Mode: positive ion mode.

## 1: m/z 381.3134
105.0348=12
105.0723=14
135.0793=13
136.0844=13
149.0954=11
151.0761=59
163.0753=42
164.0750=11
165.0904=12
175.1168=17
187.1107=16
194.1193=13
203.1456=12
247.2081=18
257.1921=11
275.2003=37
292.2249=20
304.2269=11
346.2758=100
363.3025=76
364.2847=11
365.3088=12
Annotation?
Tentative composition C22H41N2O3+. Confidence 0.55. RT = 5.1 min.
Fragment ions: 105.0348 = C7H5O+; 135.0793 = C9H11O+; 149.0954 = C10H13O+; 151.0761 = C9H11O2+; 163.0753 = C10H11O2+; 165.0904 = C10H13O2+; 187.1107 = C13H15O+; 194.1193 = C11H16NO2+; 247.2081 = C17H27O+; 292.2249 = C18H30NO2+ (C4H11NO lost); 304.2269 = C19H30NO2+ (C3H11NO lost); 346.2758 = C22H36NO2+ (H2O + NH3 lost); 363.3025 = C22H39N2O2+ (H2O lost); 364.2847 = C22H38NO3+ (NH3 lost)

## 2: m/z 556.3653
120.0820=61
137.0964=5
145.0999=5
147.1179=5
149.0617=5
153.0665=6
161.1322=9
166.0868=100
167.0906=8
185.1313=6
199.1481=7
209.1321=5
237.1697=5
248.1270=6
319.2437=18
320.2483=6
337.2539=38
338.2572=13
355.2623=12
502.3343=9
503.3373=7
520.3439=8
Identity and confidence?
[M+H]+ of C33H49NO6, probably Phe-CA, CC(CCC(=O)NC(Cc1ccccc1)C(=O)O)C1CCC2C3C(O)CC4CC(O)CCC4(C)C3CC(O)C12C. Confidence 0.78. RT = 5.2 min.
Fragment ions: 120.0820 = C8H10N+ phenylalanine immonium; 137.0964 = C9H13O+; 145.0999 = C11H13+; 147.1179 = C11H15+; 161.1322 = C12H17+; 166.0868 = C9H12NO2+; 185.1313 = C14H17+; 199.1481 = C15H19+; 209.1321 = C16H17+; 237.1697 = C11H25O5+; 248.1270 = C14H18NO3+; 319.2437 = C24H31+; 337.2539 = C24H33O+; 355.2623 = C24H35O2+; 502.3343 = C33H44NO3+ (3 H2O lost); 503.3373 = C30H47O6+ (C3H3N lost); 520.3439 = C33H46NO4+ (2 H2O lost)
Ranked candidates for C33H49NO6 [M+H]+: Phe-CA, CC(CCC(=O)NC(Cc1ccccc1)C(=O)O)C1CCC2C3C(O)CC4CC(O)CCC4(C)C3CC(O)C12C (78%); none of these (22%)

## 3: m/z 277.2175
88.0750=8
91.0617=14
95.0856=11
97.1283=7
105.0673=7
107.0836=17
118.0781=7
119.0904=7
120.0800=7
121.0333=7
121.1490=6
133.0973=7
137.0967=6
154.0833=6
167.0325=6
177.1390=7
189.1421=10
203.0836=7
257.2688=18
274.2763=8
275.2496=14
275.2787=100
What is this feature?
The ion is C18H29O2+. This scan alone may not settle the call. Much of the strong signal is not assigned to this ion. RT = 5.2 min

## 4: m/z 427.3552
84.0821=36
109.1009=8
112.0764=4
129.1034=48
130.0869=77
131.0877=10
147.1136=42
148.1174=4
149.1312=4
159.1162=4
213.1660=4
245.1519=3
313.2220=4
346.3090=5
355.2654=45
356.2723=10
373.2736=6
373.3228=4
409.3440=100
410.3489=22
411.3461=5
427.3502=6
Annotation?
Tentative composition C24H47N2O4+. Confidence 0.57. RT = 5.2 min.
Fragment ions: 84.0821 = C5H10N+; 109.1009 = C8H13+; 129.1034 = C6H13N2O+; 130.0869 = C6H12NO2+; 147.1136 = C6H15N2O2+; 149.1312 = C11H17+; 213.1660 = C16H21+; 346.3090 = C23H40NO+ (CH7NO3 lost); 373.3228 = C24H41N2O+ (3 H2O lost); 409.3440 = C24H45N2O3+ (H2O lost); 427.3502 = precursor

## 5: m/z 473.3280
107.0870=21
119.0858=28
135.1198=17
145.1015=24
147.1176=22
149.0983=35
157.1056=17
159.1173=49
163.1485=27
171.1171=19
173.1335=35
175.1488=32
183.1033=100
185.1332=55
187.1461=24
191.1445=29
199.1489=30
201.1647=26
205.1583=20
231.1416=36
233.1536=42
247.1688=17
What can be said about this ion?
C29H45O5+; most likely C29H44O5 as [M+H]+. No structure assigned. Confidence 0.88. RT = 5.2 min.
Fragment ions: 107.0870 = C8H11+; 119.0858 = C9H11+; 145.1015 = C11H13+; 147.1176 = C11H15+; 159.1173 = C12H15+; 163.1485 = C12H19+; 171.1171 = C13H15+; 173.1335 = C13H17+; 175.1488 = C13H19+; 183.1033 = C10H15O3+; 185.1332 = C14H17+; 187.1461 = C14H19+; 191.1445 = C13H19O+; 199.1489 = C15H19+; 201.1647 = C15H21+; 205.1583 = C14H21O+; 233.1536 = C15H21O2+; 247.1688 = C16H23O2+

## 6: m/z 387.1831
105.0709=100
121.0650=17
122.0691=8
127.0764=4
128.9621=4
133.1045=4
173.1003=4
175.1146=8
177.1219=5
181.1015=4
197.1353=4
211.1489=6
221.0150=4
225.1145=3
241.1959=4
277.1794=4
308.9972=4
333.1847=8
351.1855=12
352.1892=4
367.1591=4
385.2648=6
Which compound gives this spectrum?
Tentative composition C22H27O6+. Confidence 0.60. RT = 5.2 min.
Fragment ions: 105.0709 = C8H9+; 121.0650 = C8H9O+; 181.1015 = C14H13+; 211.1489 = C16H19+; 241.1959 = C18H25+
Ranked candidates for C22H26O6 [M+H]+: Cc1ccc(C2OC3COC(c4ccc(C)cc4)OC3C(C(O)CO)O2)cc1 (40%); Cc1ccc(C2OC3COC(c4ccccc4C)OC3C(C(O)CO)O2)cc1 (4%); Cc1cccc(C2OC3COC(c4cccc(C)c4)OC3C(C(O)CO)O2)c1 (3%); none of these (53%)

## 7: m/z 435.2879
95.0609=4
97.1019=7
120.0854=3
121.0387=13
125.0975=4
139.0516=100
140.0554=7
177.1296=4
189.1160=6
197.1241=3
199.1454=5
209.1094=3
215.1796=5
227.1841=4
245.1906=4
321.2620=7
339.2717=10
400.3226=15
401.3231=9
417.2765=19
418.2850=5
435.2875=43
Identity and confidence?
Tentative composition C24H39N2O5+. This scan alone may not settle the call. Confidence 0.76. RT = 5.3 min.
Fragment ions: 97.1019 = C7H13+; 121.0387 = C6H5N2O+; 139.0516 = C6H7N2O2+; 199.1454 = C10H19N2O2+; 215.1796 = C16H23+; 245.1906 = C17H25O+; 417.2765 = C24H37N2O4+ (H2O lost); 435.2875 = precursor

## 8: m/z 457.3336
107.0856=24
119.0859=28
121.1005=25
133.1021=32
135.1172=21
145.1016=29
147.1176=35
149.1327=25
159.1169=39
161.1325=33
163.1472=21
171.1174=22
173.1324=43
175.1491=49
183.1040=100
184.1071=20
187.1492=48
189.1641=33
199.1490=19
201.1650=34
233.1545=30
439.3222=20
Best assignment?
The ion is C29H45O4+. Confidence 0.93. RT = 5.4 min.
Fragment ions: 107.0856 = C8H11+; 119.0859 = C9H11+; 121.1005 = C9H13+; 133.1021 = C10H13+; 135.1172 = C10H15+; 145.1016 = C11H13+; 147.1176 = C11H15+; 149.1327 = C11H17+; 159.1169 = C12H15+; 161.1325 = C12H17+; 163.1472 = C12H19+; 171.1174 = C13H15+; 173.1324 = C13H17+; 175.1491 = C13H19+; 187.1492 = C14H19+; 189.1641 = C14H21+; 199.1490 = C15H19+; 201.1650 = C15H21+; 233.1545 = C15H21O2+; 439.3222 = C29H43O3+ (H2O lost)
Ranked candidates for C29H44O4 [M+H]+: 30-Norhederagenin, C=C1CCC2(C(=O)O)CCC3(C)C(=CCC4C5(C)CCC(O)C(C)(CO)C5CCC43C)C2C1 (18%); none of these (82%)

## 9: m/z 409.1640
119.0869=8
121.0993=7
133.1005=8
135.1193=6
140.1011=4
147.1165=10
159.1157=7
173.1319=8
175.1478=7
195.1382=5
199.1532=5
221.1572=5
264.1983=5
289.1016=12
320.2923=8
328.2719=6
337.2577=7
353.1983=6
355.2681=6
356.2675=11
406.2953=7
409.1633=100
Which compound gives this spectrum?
Tentative composition C22H26NaO6+. This scan alone may not settle the call. RT = 5.5 min

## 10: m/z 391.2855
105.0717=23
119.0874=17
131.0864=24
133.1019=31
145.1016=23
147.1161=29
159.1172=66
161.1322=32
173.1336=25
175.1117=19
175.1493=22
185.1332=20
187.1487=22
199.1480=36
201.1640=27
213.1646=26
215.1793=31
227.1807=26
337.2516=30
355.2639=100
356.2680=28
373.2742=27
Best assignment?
C24H39O4+; most likely C24H38O4 as [M+H]+. No structure assigned. Confidence 0.78. RT = 5.5 min.
Fragment ions: 105.0717 = C8H9+; 119.0874 = C9H11+; 131.0864 = C10H11+; 133.1019 = C10H13+; 145.1016 = C11H13+; 147.1161 = C11H15+; 159.1172 = C12H15+; 161.1322 = C12H17+; 173.1336 = C13H17+; 175.1117 = C12H15O+; 175.1493 = C13H19+; 185.1332 = C14H17+; 187.1487 = C14H19+; 199.1480 = C15H19+; 201.1640 = C15H21+; 213.1646 = C16H21+; 215.1793 = C16H23+; 227.1807 = C17H23+; 337.2516 = C24H33O+ (3 H2O lost); 355.2639 = C24H35O2+ (2 H2O lost); 373.2742 = C24H37O3+ (H2O lost)
Ranked candidates: CC(CCC(=O)O)C1CCC2C3CC(=O)C4CC(O)CCC4(C)C3CCC12C as [M+H]+ (16%); 3beta,7beta-Dihydroxychol-5-en-24-oic Acid, CC(CCC(=O)O)C1CCC2C3C(O)C=C4CC(O)CCC4(C)C3CCC12C as [M+H]+ (6%); Muricholic acid, CC(CCC(=O)O)C1CCC2C3C(O)C(O)C4CC(O)CCC4(C)C3CCC12C as [M+H-H2O]+ (4%); 12alpha-hydroxy-3-oxo-5beta-cholan-24-oate, CC(CCC(=O)O)C1CCC2C3CCC4CC(=O)CCC4(C)C3CC(O)C12C as [M+H]+ (4%); none of these (70%)

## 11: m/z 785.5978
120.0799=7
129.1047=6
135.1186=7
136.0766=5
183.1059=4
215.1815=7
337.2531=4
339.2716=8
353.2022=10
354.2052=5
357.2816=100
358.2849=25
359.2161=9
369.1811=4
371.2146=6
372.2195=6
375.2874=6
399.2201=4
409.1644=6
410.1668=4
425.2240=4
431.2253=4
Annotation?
Tentative composition C48H81O8+. Confidence 0.87. RT = 5.5 min.
Fragment ions: 135.1186 = C10H15+; 215.1815 = C16H23+; 339.2716 = C24H35O+; 357.2816 = C24H37O2+; 369.1811 = C26H25O2+; 375.2874 = C24H39O3+; 399.2201 = C24H31O5+; 431.2253 = C28H31O4+

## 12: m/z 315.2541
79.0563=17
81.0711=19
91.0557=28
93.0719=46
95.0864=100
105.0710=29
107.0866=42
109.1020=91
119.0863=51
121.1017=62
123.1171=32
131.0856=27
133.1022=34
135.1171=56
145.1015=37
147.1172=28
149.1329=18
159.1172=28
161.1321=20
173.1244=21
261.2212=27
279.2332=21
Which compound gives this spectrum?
C18H35O4+; most likely C18H34O4 as [M+H]+. No structure assigned. Confidence 0.88. RT = 5.6 min.
Fragment ions: 81.0711 = C6H9+; 91.0557 = C7H7+; 95.0864 = C7H11+; 105.0710 = C8H9+; 107.0866 = C8H11+; 109.1020 = C8H13+; 119.0863 = C9H11+; 121.1017 = C9H13+; 123.1171 = C9H15+; 131.0856 = C10H11+; 133.1022 = C10H13+; 135.1171 = C10H15+; 145.1015 = C11H13+; 147.1172 = C11H15+; 149.1329 = C11H17+; 159.1172 = C12H15+; 161.1321 = C12H17+; 261.2212 = C18H29O+ (3 H2O lost); 279.2332 = C18H31O2+ (2 H2O lost)
Ranked candidates for C18H34O4 [M+H]+: 18-hydroxy-(9,10)-epoxy-octadecanoate, O=C(O)CCCCCCCC1OC1CCCCCCCCO (11%); none of these (89%)

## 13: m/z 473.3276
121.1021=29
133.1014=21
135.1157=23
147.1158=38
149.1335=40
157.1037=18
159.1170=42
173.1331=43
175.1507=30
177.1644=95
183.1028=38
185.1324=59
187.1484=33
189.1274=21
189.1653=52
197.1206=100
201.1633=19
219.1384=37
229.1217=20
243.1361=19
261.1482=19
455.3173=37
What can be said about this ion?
C29H45O5+; most likely C29H44O5 as [M+H]+. No structure assigned. Confidence 0.86. RT = 5.6 min.
Fragment ions: 121.1021 = C9H13+; 133.1014 = C10H13+; 135.1157 = C10H15+; 147.1158 = C11H15+; 149.1335 = C11H17+; 159.1170 = C12H15+; 173.1331 = C13H17+; 177.1644 = C13H21+; 183.1028 = C10H15O3+; 185.1324 = C14H17+; 187.1484 = C14H19+; 189.1274 = C13H17O+; 189.1653 = C14H21+; 201.1633 = C15H21+; 219.1384 = C14H19O2+; 229.1217 = C15H17O2+; 243.1361 = C16H19O2+; 261.1482 = C16H21O3+; 455.3173 = C29H43O4+ (H2O lost)

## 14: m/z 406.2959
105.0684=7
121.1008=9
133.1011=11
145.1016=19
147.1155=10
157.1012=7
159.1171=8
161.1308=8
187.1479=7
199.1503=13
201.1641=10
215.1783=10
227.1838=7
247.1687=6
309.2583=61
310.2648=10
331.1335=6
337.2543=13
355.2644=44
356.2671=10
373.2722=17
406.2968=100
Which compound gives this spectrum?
Tentative composition C24H40NO4+. Confidence 0.76. RT = 5.6 min.
Fragment ions: 105.0684 = C8H9+; 121.1008 = C9H13+; 133.1011 = C10H13+; 145.1016 = C11H13+; 147.1155 = C11H15+; 157.1012 = C12H13+; 159.1171 = C12H15+; 161.1308 = C12H17+; 187.1479 = C14H19+; 199.1503 = C15H19+; 201.1641 = C15H21+; 215.1783 = C16H23+; 247.1687 = C16H23O2+; 309.2583 = C23H33+ (CH7NO4 lost); 406.2968 = precursor

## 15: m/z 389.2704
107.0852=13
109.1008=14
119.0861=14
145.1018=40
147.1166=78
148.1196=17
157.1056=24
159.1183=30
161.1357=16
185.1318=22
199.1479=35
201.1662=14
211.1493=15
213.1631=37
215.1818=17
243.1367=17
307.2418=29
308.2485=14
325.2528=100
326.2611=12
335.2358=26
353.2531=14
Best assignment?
Tentatively 3,12-Diketocholanic acid, CC(CCC(=O)O)C1CCC2C3CCC4CC(=O)CCC4(C)C3CC(=O)C12C (C24H36O4, [M+H]+). Confidence 0.67. RT = 5.7 min.
Fragment ions: 107.0852 = C8H11+; 109.1008 = C8H13+; 119.0861 = C9H11+; 145.1018 = C11H13+; 147.1166 = C11H15+; 159.1183 = C12H15+; 185.1318 = C14H17+; 199.1479 = C15H19+; 211.1493 = C16H19+; 213.1631 = C16H21+; 215.1818 = C16H23+; 243.1367 = C16H19O2+; 307.2418 = C23H31+ (CH6O4 lost); 325.2528 = C23H33O+ (CH2O2 + H2O lost); 335.2358 = C24H31O+ (3 H2O lost)
Ranked candidates for C24H36O4 [M+H]+: 3,12-Diketocholanic acid, CC(CCC(=O)O)C1CCC2C3CCC4CC(=O)CCC4(C)C3CC(=O)C12C (67%); 7,12-Dioxo-5beta-cholan-24-oic acid, CC(CCC(=O)O)C1CCC2C3C(=O)CC4CCCCC4(C)C3CC(=O)C12C (3%); none of these (30%)

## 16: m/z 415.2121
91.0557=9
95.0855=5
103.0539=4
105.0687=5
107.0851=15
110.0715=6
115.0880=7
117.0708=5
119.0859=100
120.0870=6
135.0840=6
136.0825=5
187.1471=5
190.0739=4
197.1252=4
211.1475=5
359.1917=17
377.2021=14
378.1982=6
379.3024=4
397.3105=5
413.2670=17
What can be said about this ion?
Tentative composition C24H31O6+. Confidence 0.83. RT = 5.7 min.
Fragment ions: 91.0557 = C7H7+; 95.0855 = C7H11+; 103.0539 = C8H7+; 105.0687 = C8H9+; 107.0851 = C8H11+; 117.0708 = C9H9+; 119.0859 = C9H11+; 187.1471 = C14H19+; 211.1475 = C16H19+

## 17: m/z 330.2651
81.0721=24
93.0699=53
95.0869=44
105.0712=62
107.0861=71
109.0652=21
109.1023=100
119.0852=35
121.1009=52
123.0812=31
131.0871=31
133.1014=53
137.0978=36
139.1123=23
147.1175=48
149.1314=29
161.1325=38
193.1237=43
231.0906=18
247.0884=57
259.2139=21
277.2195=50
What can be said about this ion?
Tentative composition C18H36NO4+. This scan alone may not settle the call. Confidence 0.87. RT = 5.8 min.
Fragment ions: 93.0699 = C7H9+; 95.0869 = C7H11+; 105.0712 = C8H9+; 107.0861 = C8H11+; 109.0652 = C7H9O+; 109.1023 = C8H13+; 119.0852 = C9H11+; 121.1009 = C9H13+; 123.0812 = C8H11O+; 131.0871 = C10H11+; 133.1014 = C10H13+; 137.0978 = C9H13O+; 139.1123 = C9H15O+; 147.1175 = C11H15+; 149.1314 = C11H17+; 161.1325 = C12H17+

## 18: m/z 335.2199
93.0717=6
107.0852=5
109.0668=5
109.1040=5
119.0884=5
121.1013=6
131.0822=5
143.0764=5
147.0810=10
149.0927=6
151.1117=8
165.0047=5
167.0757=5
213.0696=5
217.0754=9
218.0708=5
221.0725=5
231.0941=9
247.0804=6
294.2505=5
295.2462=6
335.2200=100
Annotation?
Tentative composition C20H31O4+. This scan alone may not settle the call. RT = 5.8 min

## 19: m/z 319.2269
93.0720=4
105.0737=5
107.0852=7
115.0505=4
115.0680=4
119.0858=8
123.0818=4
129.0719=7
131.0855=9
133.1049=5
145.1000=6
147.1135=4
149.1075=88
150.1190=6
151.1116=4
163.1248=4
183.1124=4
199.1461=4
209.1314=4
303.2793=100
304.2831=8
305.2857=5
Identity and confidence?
Tentative composition C20H31O3+. Much of the strong signal is not assigned to this ion. RT = 5.9 min

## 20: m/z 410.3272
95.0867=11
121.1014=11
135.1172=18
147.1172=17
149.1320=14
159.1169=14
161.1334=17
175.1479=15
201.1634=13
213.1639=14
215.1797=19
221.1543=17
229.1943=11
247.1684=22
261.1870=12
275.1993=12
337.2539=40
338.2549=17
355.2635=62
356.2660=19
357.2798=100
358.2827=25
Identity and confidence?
[M+NH4]+ of C24H40O4; probably ChenoDeoxyCholic acid, CC(CCC(=O)O)C1CCC2C3C(O)CC4CC(O)CCC4(C)C3CCC12C or a near isomer. Confidence 0.79. RT = 6.0 min.
Fragment ions: 95.0867 = C7H11+; 121.1014 = C9H13+; 135.1172 = C10H15+; 147.1172 = C11H15+; 149.1320 = C11H17+; 159.1169 = C12H15+; 161.1334 = C12H17+; 175.1479 = C13H19+; 201.1634 = C15H21+; 213.1639 = C16H21+; 215.1797 = C16H23+; 221.1543 = C14H21O2+; 357.2798 = C24H37O2+ (2 H2O + NH3 lost)
Ranked candidates for C24H40O4 [M+NH4]+: Deoxycholic acid, CC(CCC(=O)O)C1CCC2C3CCC4CC(O)CCC4(C)C3CC(O)C12C (30%); ChenoDeoxyCholic acid, CC(CCC(=O)O)C1CCC2C3C(O)CC4CC(O)CCC4(C)C3CCC12C (9%); Hyodeoxycholic acid, CC(CCC(=O)O)C1CCC2C3CC(O)C4CC(O)CCC4(C)C3CCC12C (9%); CC(CCC(=O)O)C1CCC2C3CCC4CC(O)CCC4(C)C3C(O)CC12C (5%); none of these (47%)

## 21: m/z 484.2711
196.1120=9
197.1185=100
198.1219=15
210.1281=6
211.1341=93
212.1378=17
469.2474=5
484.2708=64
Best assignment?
Tentative composition C21H43NO9P+. This scan alone may not settle the call. Confidence 0.68. RT = 6.1 min.
Fragment ions: 197.1185 = C11H17O3+; 210.1281 = C15H16N+; 211.1341 = C12H19O3+; 484.2708 = precursor

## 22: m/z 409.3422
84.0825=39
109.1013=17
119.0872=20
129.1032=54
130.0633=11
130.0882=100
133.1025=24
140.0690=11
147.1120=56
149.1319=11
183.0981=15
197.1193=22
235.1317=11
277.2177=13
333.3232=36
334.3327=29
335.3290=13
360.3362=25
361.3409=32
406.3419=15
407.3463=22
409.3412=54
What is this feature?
C24H45N2O3+; most likely C24H44N2O3 as [M+H]+. No structure assigned. Confidence 0.76. RT = 6.1 min.
Fragment ions: 84.0825 = C5H10N+; 109.1013 = C8H13+; 119.0872 = C9H11+; 129.1032 = C6H13N2O+; 130.0633 = C9H8N+; 133.1025 = C10H13+; 140.0690 = C7H10NO2+; 147.1120 = C6H15N2O2+; 149.1319 = C11H17+; 277.2177 = C18H29O2+; 333.3232 = C22H41N2+ (C2H4O3 lost); 335.3290 = C23H43O+ (CH2N2O2 lost); 409.3412 = precursor

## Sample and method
Organism: Mus musculus
Instrument: impact
Health: healthy
Extract: methanol-water (1:1)
Material: caecum tissue
Method: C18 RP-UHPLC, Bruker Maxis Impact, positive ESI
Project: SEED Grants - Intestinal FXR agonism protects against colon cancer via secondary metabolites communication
